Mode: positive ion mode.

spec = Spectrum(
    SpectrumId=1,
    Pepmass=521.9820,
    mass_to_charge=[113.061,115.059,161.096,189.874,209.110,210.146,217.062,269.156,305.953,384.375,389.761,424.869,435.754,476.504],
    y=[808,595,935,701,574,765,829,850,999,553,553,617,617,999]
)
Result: Likely multiply charged ion. Another ion of the same compound would help confirm this. Estimated probability 0.90. The spectrum may be mixed. Eluted at 1688 s. CE 15.

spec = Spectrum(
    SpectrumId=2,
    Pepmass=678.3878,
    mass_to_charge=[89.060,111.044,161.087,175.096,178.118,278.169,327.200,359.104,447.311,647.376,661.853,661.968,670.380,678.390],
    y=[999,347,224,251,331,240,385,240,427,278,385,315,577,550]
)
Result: Likely multiply charged ion. Another ion of the same compound would help confirm this. Estimated probability 0.90. Eluted at 1694 s. CE 15.

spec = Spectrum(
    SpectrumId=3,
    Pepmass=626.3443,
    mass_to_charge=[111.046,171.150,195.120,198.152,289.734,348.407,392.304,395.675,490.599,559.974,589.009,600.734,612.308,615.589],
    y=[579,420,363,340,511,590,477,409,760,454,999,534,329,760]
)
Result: Likely multiply charged ion. Another ion of the same compound would help confirm this. Estimated probability 0.90. Eluted at 1690 s. CE 15.

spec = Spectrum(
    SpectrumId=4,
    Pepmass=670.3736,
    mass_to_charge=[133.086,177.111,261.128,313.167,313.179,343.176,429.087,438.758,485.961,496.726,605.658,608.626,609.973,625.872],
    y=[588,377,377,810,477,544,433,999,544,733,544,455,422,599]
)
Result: Likely multiply charged ion. Another ion of the same compound would help confirm this. Estimated probability 0.90. The spectrum may be mixed. Eluted at 1697 s. CE 15.

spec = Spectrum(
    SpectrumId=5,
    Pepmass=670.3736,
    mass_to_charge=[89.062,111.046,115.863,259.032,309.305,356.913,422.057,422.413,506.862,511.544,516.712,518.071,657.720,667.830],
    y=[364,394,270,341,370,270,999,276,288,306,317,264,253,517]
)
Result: Likely multiply charged ion. Another ion of the same compound would help confirm this. Estimated probability 0.90. The spectrum may be mixed. Eluted at 1696 s. CE 15.

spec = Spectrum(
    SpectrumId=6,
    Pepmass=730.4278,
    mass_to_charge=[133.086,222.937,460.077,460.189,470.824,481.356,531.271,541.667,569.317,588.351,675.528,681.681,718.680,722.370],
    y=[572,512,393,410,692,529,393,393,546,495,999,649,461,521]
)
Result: Likely multiply charged ion. Another ion of the same compound would help confirm this. Estimated probability 0.90. Eluted at 1689 s. CE 15.

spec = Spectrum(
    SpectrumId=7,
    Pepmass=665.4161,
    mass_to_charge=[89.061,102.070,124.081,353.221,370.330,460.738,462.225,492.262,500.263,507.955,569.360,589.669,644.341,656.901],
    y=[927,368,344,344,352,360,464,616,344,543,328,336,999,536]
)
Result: Low-mass fragments fit 89.061 C4H9O2+. Possible markers: 89.061 (polyethylene glycol unit). No confident formula. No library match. The spectrum may be mixed. Eluted at 1697 s. CE 15.

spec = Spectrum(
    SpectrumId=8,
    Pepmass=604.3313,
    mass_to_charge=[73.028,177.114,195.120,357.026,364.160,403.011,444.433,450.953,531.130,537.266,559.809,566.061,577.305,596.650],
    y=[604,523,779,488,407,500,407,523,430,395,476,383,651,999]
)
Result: Low-mass fragments fit 73.028 C3H5O2+. No confident formula. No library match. The spectrum may be mixed. Eluted at 1688 s. CE 15.

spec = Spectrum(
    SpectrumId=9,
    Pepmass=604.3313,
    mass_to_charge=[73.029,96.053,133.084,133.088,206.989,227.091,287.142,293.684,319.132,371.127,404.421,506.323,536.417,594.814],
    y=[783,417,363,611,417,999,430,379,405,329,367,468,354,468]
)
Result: Low-mass fragments fit 73.029 C3H5O2+. No confident formula. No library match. The spectrum may be mixed. Eluted at 1689 s. CE 15.

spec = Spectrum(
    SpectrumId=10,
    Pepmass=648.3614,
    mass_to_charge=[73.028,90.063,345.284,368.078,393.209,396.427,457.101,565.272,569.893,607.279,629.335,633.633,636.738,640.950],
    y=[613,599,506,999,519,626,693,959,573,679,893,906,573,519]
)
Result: Likely multiply charged ion. Another ion of the same compound would help confirm this. Estimated probability 0.90. The spectrum may be mixed. Eluted at 1691 s. CE 15.

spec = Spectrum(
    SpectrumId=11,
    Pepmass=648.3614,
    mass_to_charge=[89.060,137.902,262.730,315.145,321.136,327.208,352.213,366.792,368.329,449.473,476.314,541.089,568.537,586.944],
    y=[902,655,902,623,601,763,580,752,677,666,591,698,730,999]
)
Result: Likely multiply charged ion. Another ion of the same compound would help confirm this. Estimated probability 0.90. The spectrum may be mixed. Eluted at 1691 s. CE 15.

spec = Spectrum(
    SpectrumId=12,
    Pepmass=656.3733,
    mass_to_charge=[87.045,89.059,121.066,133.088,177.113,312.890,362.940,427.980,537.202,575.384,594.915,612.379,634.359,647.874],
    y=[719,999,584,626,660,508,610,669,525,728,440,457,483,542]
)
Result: Likely multiply charged ion. Another ion of the same compound would help confirm this. Estimated probability 0.90. Eluted at 1695 s. CE 15.

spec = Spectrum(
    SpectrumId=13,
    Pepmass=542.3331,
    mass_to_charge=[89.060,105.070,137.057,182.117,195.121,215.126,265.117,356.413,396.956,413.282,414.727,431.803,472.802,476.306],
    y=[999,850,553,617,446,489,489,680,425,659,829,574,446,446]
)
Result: Likely multiply charged ion. Another ion of the same compound would help confirm this. Estimated probability 0.90. The spectrum may be mixed. Eluted at 1694 s. CE 15.

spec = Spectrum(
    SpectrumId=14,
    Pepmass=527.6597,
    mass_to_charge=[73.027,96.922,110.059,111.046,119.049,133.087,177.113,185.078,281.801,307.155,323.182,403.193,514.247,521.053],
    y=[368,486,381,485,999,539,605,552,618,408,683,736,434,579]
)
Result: Likely multiply charged ion. Another ion of the same compound would help confirm this. Estimated probability 0.90. The spectrum may be mixed. Eluted at 1687 s. CE 15.

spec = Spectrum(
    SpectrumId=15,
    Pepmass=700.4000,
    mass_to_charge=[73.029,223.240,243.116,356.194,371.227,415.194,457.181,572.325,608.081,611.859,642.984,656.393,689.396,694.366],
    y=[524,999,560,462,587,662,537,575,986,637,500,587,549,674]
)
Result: Likely multiply charged ion. Another ion of the same compound would help confirm this. Estimated probability 0.90. Eluted at 1693 s. CE 15.

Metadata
MS platform: Waters SYNAPT G2-S
